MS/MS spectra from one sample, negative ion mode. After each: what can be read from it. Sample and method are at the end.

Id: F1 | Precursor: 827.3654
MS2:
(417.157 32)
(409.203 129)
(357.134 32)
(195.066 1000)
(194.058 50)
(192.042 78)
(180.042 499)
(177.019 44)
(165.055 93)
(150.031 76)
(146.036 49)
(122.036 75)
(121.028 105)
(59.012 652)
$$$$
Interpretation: Small ions: 150.031 C6H4N3O2-, 122.036 C5H4N3O-. No confident formula. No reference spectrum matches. CE 27.5.

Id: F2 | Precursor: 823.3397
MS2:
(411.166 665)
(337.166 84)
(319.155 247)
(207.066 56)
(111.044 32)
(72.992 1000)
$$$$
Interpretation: Best ion formula, uncertain: C40H55O18-. CE 27.5.

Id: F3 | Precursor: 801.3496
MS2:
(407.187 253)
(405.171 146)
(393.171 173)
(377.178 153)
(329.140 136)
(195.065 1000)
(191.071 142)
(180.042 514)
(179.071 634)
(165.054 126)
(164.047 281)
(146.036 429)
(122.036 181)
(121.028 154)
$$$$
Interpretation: Small ions: 122.036 C5H4N3O-. No confident formula. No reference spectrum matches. CE 27.5.

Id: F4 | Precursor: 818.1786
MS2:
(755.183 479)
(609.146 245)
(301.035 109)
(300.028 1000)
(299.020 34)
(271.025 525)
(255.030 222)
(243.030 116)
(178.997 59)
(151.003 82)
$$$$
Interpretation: Best ion formula, uncertain: C36H36NO21-. CE 27.5.
Peak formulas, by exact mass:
  609.146: C27H29O16-
  301.035: C15H9O7-
  300.028: C15H8O7-•
  243.030: C13H7O5-

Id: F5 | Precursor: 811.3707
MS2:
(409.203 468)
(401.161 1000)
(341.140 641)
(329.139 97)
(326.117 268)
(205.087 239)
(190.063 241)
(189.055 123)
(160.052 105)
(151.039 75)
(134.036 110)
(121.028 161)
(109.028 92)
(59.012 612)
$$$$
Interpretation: No confident formula. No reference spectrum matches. CE 27.5.

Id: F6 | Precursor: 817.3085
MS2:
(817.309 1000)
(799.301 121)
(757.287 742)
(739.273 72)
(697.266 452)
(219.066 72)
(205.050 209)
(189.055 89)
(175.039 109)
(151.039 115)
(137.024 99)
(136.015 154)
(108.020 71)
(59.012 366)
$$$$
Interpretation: Neutral losses: H2O to 799.301, C2H4O2 to 757.287. Small ions: 108.020 C4H2N3O-. No confident formula. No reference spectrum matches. CE 27.5.

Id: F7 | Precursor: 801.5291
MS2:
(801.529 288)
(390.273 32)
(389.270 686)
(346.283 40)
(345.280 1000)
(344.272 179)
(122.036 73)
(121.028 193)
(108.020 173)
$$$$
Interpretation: Small ions: 122.036 C5H4N3O-, 108.020 C4H2N3O-. No confident formula. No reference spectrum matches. CE 27.5.

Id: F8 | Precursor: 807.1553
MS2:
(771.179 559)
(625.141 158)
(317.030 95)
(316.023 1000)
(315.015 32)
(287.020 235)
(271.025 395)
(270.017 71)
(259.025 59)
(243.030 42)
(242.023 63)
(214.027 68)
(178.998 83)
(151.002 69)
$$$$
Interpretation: [M+Cl]- of C36H36O19; a weak lead is CC1OC(Oc2c(-c3cc(O)c(O)c(O)c3)oc3cc(O)cc(O)c3c2=O)C(OC2OC(COC(=O)C=Cc3ccc(O)cc3)C(O)C(O)C2O)C(O)C1O or something close to it. CE 27.5.
Peak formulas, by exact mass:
  771.179: C36H35O19- (HCl lost)
  625.141: C27H29O17- (C9H7ClO2 lost)
  317.030: C15H9O8-
  316.023: C15H8O8-•
  259.025: C13H7O6-
  243.030: C13H7O5-
Possible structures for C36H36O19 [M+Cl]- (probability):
  CC1OC(Oc2c(-c3cc(O)c(O)c(O)c3)oc3cc(O)cc(O)c3c2=O)C(OC2OC(COC(=O)C=Cc3ccc(O)cc3)C(O)C(O)C2O)C(O)C1O 0.33
  CC1OC(OC2C(Oc3c(-c4cc(O)c(O)c(O)c4)oc4cc(O)cc(O)c4c3=O)OC(COC(=O)C=Cc3ccc(O)cc3)C(O)C2O)C(O)C(O)C1O (in silico) 0.04
  CC1OC(OCC2OC(Oc3c(-c4cc(O)c(O)c(O)c4)oc4cc(O)cc(O)c4c3=O)C(OC(=O)C=Cc3ccc(O)cc3)C(O)C2O)C(O)C(O)C1O (in silico) 0.03
  none of these 0.60

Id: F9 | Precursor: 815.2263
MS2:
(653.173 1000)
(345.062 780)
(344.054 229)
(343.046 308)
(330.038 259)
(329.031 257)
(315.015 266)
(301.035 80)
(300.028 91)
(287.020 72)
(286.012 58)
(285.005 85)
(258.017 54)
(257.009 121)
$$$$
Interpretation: [M-H]- of C35H44O22; a weak lead is Syringetin 3-rutinoside-7-glucoside, COc1cc(-c2oc3cc(OC4OC(CO)C(O)C(O)C4O)cc(O)c3c(=O)c2OC2OC(COC3OC(C)C(O)C(O)C3O)C(O)C(O)C2O)cc(OC)c1O or something close to it. Class: Flavonoids. CE 27.5.
Peak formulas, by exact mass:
  653.173: C29H33O17- (C6H10O5 lost)
  345.062: C17H13O8-
  344.054: C17H12O8-•
  343.046: C17H11O8-
  330.038: C16H10O8-•
  329.031: C16H9O8-
  301.035: C15H9O7-

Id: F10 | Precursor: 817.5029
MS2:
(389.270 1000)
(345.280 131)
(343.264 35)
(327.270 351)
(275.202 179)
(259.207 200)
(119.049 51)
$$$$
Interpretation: Best ion formula, uncertain: C46H74O10P-. CE 27.5.
Peak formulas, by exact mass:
  389.270: C24H37O4-
  345.280: C23H37O2-
  327.270: C23H35O-
  275.202: C18H27O2-
  259.207: C18H27O-

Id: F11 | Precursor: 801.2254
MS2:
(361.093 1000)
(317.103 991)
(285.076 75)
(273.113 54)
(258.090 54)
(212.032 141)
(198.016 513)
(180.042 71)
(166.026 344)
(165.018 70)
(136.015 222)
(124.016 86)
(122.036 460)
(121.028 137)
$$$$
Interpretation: Small ions: 166.026 C6H4N3O3-, 122.036 C5H4N3O-. No confident formula. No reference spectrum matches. CE 27.5.

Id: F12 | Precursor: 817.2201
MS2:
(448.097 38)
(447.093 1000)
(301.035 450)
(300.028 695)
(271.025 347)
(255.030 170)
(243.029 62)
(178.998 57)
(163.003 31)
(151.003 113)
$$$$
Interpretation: Likely formula C36H38O18 ([M+CH3COO]-, ion C38H41O20-). CE 27.5.
Peak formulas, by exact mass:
  447.093: C21H19O11-
  301.035: C15H9O7-
  300.028: C15H8O7-•
  243.029: C13H7O5-

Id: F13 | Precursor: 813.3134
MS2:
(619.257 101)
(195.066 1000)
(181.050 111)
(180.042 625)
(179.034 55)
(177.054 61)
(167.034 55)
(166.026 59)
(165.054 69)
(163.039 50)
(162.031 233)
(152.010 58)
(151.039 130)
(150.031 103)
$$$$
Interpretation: Small ions: 166.026 C6H4N3O3-, 150.031 C6H4N3O2-. No confident formula. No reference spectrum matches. CE 27.5.

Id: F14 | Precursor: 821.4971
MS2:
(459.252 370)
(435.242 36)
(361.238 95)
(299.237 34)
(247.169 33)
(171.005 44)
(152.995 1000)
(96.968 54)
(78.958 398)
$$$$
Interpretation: Best ion formula, uncertain: C45H74O11P-. CE 27.5.

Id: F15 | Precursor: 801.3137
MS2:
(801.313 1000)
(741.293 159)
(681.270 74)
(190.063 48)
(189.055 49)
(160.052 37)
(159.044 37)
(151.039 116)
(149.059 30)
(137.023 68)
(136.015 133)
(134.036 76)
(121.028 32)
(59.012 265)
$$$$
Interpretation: Neutral losses: C2H4O2 to 741.293. No confident formula. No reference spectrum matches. CE 27.5.

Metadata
Species named by the depositors: Ginkgo biloba
Acquired on: Q Exactive
Dataset: Reference metabolome of Ginkgo biloba, several tissues, redundant spectra removed
